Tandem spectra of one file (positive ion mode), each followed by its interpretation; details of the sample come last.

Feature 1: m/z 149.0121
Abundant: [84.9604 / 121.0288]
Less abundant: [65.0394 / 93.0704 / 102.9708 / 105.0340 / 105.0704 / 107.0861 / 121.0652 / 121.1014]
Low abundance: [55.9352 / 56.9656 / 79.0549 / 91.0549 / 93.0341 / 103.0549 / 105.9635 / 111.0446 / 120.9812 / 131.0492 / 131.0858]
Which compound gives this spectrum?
Losses from the precursor: C2H6O to 102.9708.

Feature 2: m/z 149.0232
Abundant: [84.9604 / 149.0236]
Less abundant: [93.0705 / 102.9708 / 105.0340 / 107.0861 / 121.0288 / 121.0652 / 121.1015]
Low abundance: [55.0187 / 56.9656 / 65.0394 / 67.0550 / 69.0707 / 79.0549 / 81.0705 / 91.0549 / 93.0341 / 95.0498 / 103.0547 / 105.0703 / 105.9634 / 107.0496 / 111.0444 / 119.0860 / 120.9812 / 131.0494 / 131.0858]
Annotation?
Ion formula probably C8H5O3+.

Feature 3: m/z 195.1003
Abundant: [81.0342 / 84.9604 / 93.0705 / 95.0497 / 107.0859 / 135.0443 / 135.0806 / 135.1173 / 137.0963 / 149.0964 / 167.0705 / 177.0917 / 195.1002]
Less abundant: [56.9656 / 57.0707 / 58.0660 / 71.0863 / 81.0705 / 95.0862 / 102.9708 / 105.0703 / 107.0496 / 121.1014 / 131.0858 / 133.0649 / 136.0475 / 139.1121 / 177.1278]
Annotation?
Losses from the precursor: H2O to 177.0917, C2H4 to 167.0705, CH2O2 to 149.0964, C2H4O2 to 135.0806. Small ions: 149.0964 C10H13O+, 139.1121 C9H15O+, 137.0963 C9H13O+, 135.1173 C10H15+, 135.0806 C9H11O+, 133.0649 C9H9O+, 131.0858 C10H11+, 121.1014 C9H13+, 107.0859 C8H11+, 107.0496 C7H7O+, 105.0703 C8H9+, 95.0862 C7H11+, 95.0497 C6H7O+, 93.0705 C7H9+, 81.0705 C6H9+.

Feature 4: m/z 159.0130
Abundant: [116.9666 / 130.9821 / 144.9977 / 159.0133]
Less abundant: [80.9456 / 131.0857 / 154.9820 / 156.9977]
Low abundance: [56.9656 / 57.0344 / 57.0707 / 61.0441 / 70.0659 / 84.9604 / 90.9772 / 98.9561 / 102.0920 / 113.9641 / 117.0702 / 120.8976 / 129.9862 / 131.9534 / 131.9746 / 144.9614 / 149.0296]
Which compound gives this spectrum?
Reads as inorganic or metal-containing ion.

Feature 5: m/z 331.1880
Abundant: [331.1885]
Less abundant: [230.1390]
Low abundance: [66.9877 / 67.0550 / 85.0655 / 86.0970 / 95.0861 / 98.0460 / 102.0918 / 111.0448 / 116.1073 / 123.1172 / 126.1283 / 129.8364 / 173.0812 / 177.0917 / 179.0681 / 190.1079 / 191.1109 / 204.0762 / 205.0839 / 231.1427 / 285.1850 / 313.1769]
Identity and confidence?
Small ions: 173.0812 C8H13O4+, 126.1283 C8H16N+, 123.1172 C9H15+, 116.1073 C6H14NO+, 111.0448 C6H7O2+, 102.0918 C5H12NO+, 95.0861 C7H11+, 86.0970 C5H12N+, 85.0655 C5H9O+. Often a marker: 86.0970 (leucine or isoleucine immonium); isomers are possible.

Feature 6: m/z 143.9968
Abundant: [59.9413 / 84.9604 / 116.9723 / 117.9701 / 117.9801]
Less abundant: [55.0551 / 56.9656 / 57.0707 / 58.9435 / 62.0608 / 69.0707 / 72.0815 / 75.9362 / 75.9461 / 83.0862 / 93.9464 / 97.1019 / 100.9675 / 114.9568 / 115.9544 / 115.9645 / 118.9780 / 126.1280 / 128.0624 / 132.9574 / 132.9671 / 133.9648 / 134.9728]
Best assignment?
Reads as inorganic or metal-containing ion.

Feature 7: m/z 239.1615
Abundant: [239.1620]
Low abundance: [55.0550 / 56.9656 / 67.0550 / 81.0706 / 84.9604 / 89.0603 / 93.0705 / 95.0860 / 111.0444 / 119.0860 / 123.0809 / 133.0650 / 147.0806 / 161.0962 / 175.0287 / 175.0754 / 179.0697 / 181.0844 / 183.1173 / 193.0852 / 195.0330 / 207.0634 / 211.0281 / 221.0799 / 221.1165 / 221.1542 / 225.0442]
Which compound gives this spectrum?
Ion formula probably C12H24NaO3+. This spectrum alone may not be enough to confirm it.

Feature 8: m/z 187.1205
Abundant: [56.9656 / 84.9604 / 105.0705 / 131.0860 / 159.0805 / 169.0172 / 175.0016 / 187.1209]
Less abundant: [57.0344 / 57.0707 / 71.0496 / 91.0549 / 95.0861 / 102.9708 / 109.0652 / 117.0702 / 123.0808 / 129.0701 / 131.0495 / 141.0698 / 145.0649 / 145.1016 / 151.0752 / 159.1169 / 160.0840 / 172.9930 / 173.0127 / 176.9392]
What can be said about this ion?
Small ions: 105.0705 C8H9+, 95.0861 C7H11+, 91.0549 C7H7+.

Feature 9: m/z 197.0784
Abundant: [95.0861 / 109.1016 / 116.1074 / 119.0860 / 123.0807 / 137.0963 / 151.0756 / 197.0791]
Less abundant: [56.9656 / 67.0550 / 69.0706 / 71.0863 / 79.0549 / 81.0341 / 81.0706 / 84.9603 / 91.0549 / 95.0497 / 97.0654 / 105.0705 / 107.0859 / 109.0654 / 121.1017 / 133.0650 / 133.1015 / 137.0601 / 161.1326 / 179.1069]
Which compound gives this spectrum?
Ion formula probably C8H14NaO4+. This spectrum alone may not be enough to confirm it.
Fragment ions: m/z 67.0550 C5H7+ | m/z 69.0706 C5H9+ | m/z 71.0863 C5H11+ | m/z 79.0549 C6H7+ | m/z 81.0341 C5H5O+ | m/z 81.0706 C6H9+ | m/z 91.0549 C7H7+ | m/z 95.0497 C6H7O+ | m/z 95.0861 C7H11+ | m/z 97.0654 C6H9O+ | m/z 105.0705 C8H9+ (loss of H5NaO4) | m/z 109.0654 C7H9O+ (loss of CH5NaO3) | m/z 123.0807 C8H11O+ (loss of H3NaO3) | m/z 137.0601 C8H9O2+ (loss of H5NaO2) | m/z 197.0791 C8H14NaO4+ (precursor)

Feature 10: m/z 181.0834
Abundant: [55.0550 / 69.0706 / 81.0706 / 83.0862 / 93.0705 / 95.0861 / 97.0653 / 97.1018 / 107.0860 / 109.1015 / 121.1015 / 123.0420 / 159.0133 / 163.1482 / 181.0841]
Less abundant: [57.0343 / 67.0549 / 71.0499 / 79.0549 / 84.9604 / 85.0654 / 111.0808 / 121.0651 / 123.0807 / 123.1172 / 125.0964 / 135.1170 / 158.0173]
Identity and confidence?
Ion formula probably C8H14NaO3+. This scan alone may not settle the call.
Fragment ions: m/z 55.0550 C4H7+ | m/z 57.0343 C3H5O+ | m/z 67.0549 C5H7+ | m/z 69.0706 C5H9+ | m/z 71.0499 C4H7O+ | m/z 79.0549 C6H7+ | m/z 81.0706 C6H9+ | m/z 83.0862 C6H11+ (loss of C2H3NaO3) | m/z 85.0654 C5H9O+ (loss of C3H5NaO2) | m/z 93.0705 C7H9+ (loss of CH5NaO3) | m/z 95.0861 C7H11+ (loss of CH3NaO3) | m/z 97.0653 C6H9O+ (loss of C2H5NaO2) | m/z 97.1018 C7H13+ (loss of CHNaO3) | m/z 107.0860 C8H11+ (loss of H3NaO3) | m/z 111.0808 C7H11O+ (loss of CH3NaO2) | m/z 121.0651 C8H9O+ (loss of H5NaO2) | m/z 123.0420 C5H8NaO2+ (loss of C3H6O) | m/z 123.0807 C8H11O+ (loss of H3NaO2) | m/z 181.0841 C8H14NaO3+ (precursor)
Possible structures for C8H14O3 [M+Na]+ (probability): 1-hydroxypropyl 2-methylbut-2-enoate, CC=C(C)C(=O)OC(O)CC, p=0.22 | 4-hydroxy-4-methylheptane-2,6-dione, CC(=O)CC(C)(O)CC(C)=O, p=0.07 | 1-hydroxypropyl 3-methylbut-2-enoate, CCC(O)OC(=O)C=C(C)C, p=0.05 | 6-hydroxy-6-methylheptane-2,4-dione, CC(=O)CC(=O)CC(C)(C)O, p=0.05 | other, p=0.61

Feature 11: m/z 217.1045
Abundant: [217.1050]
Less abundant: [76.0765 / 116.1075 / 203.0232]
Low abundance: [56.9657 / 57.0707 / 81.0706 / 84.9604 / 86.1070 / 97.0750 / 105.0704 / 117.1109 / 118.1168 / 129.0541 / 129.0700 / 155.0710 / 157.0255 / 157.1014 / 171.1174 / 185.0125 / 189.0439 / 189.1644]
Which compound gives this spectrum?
Small ions: 171.1174 C13H15+, 157.1014 C12H13+, 129.0700 C10H9+, 105.0704 C8H9+.

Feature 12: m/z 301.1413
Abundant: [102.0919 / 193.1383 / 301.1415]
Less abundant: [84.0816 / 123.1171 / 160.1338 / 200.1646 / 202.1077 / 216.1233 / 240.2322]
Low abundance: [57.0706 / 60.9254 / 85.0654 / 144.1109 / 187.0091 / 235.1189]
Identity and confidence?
Small ions: 160.1338 C8H18NO2+, 123.1171 C9H15+, 102.0919 C5H12NO+, 85.0654 C5H9O+.

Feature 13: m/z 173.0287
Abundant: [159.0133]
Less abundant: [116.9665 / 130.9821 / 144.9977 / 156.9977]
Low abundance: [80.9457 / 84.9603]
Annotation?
Losses from the precursor: C2H4 to 144.9977, C3H6 to 130.9821, C4H8 to 116.9665.

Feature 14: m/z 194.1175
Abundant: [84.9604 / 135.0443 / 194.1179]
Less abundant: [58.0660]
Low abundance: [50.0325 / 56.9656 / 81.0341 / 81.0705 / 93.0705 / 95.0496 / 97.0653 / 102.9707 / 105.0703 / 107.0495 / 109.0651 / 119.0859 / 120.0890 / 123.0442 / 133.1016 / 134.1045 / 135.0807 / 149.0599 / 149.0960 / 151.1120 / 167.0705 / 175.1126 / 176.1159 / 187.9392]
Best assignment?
Tentatively (4-carboxyphenyl)methyl-trimethylazanium, C[N+](C)(C)Cc1ccc(C(=O)O)cc1 (C11H16NO2, [M]+).
Fragment ions: m/z 58.0660 C3H8N+ | m/z 95.0496 C6H7O+ (loss of C5H9NO) | m/z 107.0495 C7H7O+ (loss of C4H9NO) | m/z 133.1016 C10H13+ (loss of CH3NO2) | m/z 135.0443 C8H7O2+ (loss of C3H9N) | m/z 135.0807 C9H11O+ (loss of C2H5NO) | m/z 194.1179 C11H16NO2+ (precursor)
Possible structures for C11H16NO2 [M]+ (probability): (4-carboxyphenyl)methyl-trimethylazanium, C[N+](C)(C)Cc1ccc(C(=O)O)cc1, p=0.51 | (3-carboxyphenyl)methyl-trimethylazanium, C[N+](C)(C)Cc1cccc(C(=O)O)c1, p=0.05 | other, p=0.44

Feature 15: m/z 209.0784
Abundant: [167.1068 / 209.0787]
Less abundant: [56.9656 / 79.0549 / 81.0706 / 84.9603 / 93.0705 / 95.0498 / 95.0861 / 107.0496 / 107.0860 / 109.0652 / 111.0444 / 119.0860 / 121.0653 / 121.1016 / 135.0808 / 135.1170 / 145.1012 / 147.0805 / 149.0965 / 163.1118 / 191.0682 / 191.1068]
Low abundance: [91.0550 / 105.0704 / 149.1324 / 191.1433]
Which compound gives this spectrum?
Ion formula probably C9H14NaO4+. This spectrum alone may not be enough to confirm it.
Fragment ions: m/z 79.0549 C6H7+ | m/z 81.0706 C6H9+ | m/z 91.0550 C7H7+ | m/z 93.0705 C7H9+ | m/z 95.0498 C6H7O+ | m/z 95.0861 C7H11+ | m/z 105.0704 C8H9+ | m/z 107.0496 C7H7O+ | m/z 107.0860 C8H11+ | m/z 109.0652 C7H9O+ | m/z 111.0444 C6H7O2+ (loss of C3H7NaO2) | m/z 121.0653 C8H9O+ (loss of CH5NaO3) | m/z 135.0808 C9H11O+ (loss of H3NaO3) | m/z 191.0682 C9H12NaO3+ (loss of H2O) | m/z 209.0787 C9H14NaO4+ (precursor)

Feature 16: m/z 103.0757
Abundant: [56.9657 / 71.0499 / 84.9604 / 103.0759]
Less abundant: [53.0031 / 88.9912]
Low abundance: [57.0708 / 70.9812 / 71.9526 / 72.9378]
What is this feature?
C5H11O2+; most likely C5H10O2 as [M+H]+. No structure assigned.

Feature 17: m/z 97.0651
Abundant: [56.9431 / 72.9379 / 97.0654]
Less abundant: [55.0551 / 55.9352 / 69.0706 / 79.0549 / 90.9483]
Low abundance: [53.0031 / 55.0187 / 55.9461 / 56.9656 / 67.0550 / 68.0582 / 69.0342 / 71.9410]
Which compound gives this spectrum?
Losses from the precursor: H2O to 79.0549, CO to 69.0706, C2H2O to 55.0551. Small ions: 79.0549 C6H7+.

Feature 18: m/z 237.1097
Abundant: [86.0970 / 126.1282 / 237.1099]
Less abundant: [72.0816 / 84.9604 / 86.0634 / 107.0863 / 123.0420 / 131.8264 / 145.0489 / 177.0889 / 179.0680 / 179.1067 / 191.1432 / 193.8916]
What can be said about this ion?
Losses from the precursor: C2H4O2 to 177.0889. Small ions: 107.0863 C8H11+.

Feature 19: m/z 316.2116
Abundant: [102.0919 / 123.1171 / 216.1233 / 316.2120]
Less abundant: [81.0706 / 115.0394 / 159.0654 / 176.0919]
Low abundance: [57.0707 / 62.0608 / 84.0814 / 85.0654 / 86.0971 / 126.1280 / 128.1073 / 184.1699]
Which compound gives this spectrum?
Tentatively COC(=O)CCC(=O)OCCN1C(C)(C)CC(O)CC1(C)C (C16H29NO5, [M+H]+). Likely class: Fatty Acyls.
Fragment ions: m/z 62.0608 C2H8NO+ | m/z 81.0706 C6H9+ | m/z 84.0814 C5H10N+ | m/z 102.0919 C5H12NO+ | m/z 115.0394 C5H7O3+ | m/z 123.1171 C9H15+ | m/z 159.0654 C7H11O4+ | m/z 176.0919 C7H14NO4+ | m/z 216.1233 C10H18NO4+ | m/z 316.2120 C16H30NO5+ (precursor)
Possible structures for C16H29NO5 [M+H]+ (probability): COC(=O)CCC(=O)OCCN1C(C)(C)CC(O)CC1(C)C, p=0.62 | C=C(CC(=O)OC)OOCCN1C(C)(C)CC(O)CC1(C)C, p=0.07 | COC(=O)CCC(=O)OCCN1C(C)(C)CCC(O)C1(C)C, p=0.05 | other, p=0.26

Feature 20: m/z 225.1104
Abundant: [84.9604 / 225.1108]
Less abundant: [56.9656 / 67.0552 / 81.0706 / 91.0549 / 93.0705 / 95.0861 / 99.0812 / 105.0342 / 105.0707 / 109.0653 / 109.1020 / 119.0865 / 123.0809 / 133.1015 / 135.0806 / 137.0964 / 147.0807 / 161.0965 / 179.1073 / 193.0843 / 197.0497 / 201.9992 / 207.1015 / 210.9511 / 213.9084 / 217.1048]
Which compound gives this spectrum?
Losses from the precursor: H2O to 207.1015, CH4O to 193.0843. Small ions: 147.0807 C10H11O+, 135.0806 C9H11O+, 109.1020 C8H13+, 99.0812 C6H11O+, 95.0861 C7H11+, 81.0706 C6H9+.

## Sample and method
Acquired on: Q Exactive
Preparation in this study: Chemical standards in plate wells, analysed by LC-MS/MS on a Q Exactive.
Study design: Chemical standards on a plate were run to build reference MS/MS spectra for a GNPS library using the MSMS-Chooser workflow. These are re-run samples from plate 2 after an instrument repair. There is no biological comparison.
Material: chemical standards (plate 2)
Method: Q Exactive, re-run after instrument repair
Run type: standard
Project: MSMS-Chooser - GNPS00002 CORRECT
Tags: GNPS, MSMS-Chooser, Chemical Standards
MassIVE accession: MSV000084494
